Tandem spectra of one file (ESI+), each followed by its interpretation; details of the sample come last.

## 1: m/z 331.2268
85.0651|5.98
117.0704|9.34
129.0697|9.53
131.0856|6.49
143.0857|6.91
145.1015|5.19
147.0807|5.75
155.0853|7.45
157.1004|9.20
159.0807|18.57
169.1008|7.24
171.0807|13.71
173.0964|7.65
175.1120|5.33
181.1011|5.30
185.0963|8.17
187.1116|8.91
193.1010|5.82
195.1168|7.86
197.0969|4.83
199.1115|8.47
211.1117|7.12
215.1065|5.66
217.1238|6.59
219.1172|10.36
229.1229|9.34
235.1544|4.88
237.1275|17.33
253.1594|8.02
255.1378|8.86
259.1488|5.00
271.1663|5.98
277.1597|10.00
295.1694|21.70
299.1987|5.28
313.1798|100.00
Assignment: The ion is C21H31O3+. Another ion of the same compound would help confirm this. Some main peaks are unassigned, so the spectrum may be mixed. The spectrum may be mixed. Elutes at 10.2 min. CE 32.

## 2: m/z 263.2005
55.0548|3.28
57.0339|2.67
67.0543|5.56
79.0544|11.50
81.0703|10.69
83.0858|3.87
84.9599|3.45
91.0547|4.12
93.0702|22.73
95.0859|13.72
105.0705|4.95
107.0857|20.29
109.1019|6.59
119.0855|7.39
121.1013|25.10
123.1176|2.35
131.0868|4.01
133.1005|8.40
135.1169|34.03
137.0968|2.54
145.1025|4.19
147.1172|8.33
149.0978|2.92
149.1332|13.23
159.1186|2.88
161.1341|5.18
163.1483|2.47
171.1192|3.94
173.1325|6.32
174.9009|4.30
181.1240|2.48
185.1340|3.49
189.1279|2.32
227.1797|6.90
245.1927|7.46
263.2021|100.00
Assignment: Losses from the precursor: 2 H2O to 227.1797. Peaks explained: 135.1169 C10H15+, 121.1013 C9H13+, 93.0702 C7H9+. Tentatively the lipid FA 17:3;O (C17H28O3, [M+H-H2O]+). (p = 0.56). Elutes at 10.2 min. CE 32.

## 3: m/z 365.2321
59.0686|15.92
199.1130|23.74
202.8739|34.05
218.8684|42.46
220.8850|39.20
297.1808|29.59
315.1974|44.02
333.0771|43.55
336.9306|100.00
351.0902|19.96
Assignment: Ion formula probably C21H33O5+. This scan alone may not settle the call. Some main peaks are unassigned, so the spectrum may be mixed. Elutes at 10.2 min. CE 32.

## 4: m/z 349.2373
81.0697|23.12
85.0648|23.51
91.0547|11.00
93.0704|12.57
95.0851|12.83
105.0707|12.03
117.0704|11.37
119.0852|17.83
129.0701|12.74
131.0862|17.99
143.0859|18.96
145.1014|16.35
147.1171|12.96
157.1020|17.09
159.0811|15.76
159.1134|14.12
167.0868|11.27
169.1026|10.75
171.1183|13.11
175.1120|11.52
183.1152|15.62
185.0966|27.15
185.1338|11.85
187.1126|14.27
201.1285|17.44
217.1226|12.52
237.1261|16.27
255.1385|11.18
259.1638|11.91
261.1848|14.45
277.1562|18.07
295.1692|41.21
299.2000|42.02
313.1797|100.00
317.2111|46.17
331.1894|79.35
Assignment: Losses from the precursor: CH4O to 317.2111. Fragment formulas: 317.2111 C20H29O3+, 299.2000 C20H27O2+, 185.0966 C13H13O+. Ion formula probably C21H33O4+. (p = 0.63) The spectrum may be mixed. Elutes at 10.2 min. CE 32.

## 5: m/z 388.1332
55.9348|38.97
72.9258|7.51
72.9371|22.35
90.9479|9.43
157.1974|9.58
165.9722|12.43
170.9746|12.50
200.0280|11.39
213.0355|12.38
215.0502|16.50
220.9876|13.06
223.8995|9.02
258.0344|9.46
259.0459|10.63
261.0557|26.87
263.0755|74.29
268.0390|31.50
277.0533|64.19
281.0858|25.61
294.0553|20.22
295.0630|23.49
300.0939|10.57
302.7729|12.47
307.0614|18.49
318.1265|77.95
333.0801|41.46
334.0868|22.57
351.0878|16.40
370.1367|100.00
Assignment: Probably not a sample metabolite as such: iron adduct ion, FeC17H31NO3Cl+. (p = 0.56). Elutes at 10.2 min. CE 32.

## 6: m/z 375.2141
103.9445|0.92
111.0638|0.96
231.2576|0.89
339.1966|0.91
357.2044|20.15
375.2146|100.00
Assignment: Losses from the precursor: H2O to 357.2044. Tentatively PGI2, CCCCCC(O)C=CC1C(O)CC2OC(=CCCCC(=O)O)CC21 or a related isomer (C20H32O5, [M+Na]+). (p = 0.52). Elutes at 10.2 min. CE 32.
Structure candidates for C20H32O5 [M+Na]+, most likely first: 48% PGI2, CCCCCC(O)C=CC1C(O)CC2OC(=CCCCC(=O)O)CC21 | 13% Prostaglandin E2, CCCCCC(O)C=CC1C(O)CC(=O)C1CC=CCCCC(=O)O | 6% PGD2 (LMFA03010004), CCCCCC(O)C=CC1C(=O)CC(O)C1CC=CCCCC(=O)O | 3% Prostaglandin H2, CCCCCC(O)C=CC1C2CC(OO2)C1CC=CCCCC(=O)O | 30% none of these

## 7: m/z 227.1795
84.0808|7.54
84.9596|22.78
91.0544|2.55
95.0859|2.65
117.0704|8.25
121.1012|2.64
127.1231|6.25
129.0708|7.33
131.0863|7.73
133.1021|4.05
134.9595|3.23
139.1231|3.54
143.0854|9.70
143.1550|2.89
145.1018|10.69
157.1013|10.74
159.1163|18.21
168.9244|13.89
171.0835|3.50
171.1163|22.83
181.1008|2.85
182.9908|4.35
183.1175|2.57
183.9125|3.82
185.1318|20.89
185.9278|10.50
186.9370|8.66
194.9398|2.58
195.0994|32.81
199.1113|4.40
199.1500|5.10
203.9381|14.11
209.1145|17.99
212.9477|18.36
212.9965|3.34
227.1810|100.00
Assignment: Losses from the precursor: C3H6 to 185.1318, C4H8 to 171.1163, C5H8 to 159.1163. Fragments with one fitting formula: 157.1013 C12H13+, 145.1018 C11H13+, 143.0854 C11H11+. No formula scored well. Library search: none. The spectrum may be mixed. Elutes at 10.2 min. CE 32.

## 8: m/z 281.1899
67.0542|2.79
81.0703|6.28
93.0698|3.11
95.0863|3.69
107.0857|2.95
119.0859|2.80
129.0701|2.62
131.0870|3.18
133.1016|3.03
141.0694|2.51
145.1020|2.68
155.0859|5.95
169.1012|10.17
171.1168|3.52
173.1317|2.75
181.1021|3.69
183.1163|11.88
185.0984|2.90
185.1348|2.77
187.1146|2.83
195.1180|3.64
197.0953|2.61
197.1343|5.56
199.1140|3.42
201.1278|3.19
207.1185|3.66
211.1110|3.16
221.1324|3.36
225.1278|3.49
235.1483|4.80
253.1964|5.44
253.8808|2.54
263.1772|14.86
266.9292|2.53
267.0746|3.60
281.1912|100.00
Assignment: Losses from the precursor: C2H6O to 235.1483, C4H8 to 225.1278. Assigned ions: 235.1483 C18H19+, 183.1163 C14H15+, 169.1012 C13H13+, 155.0859 C12H11+, 95.0863 C7H11+, 81.0703 C6H9+. The ion is C20H25O+. (p = 0.99). Elutes at 10.2 min. CE 32.

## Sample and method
Instrument: Thermo Q Exactive HF-X Orbitrap
Run type: pooled QC
Run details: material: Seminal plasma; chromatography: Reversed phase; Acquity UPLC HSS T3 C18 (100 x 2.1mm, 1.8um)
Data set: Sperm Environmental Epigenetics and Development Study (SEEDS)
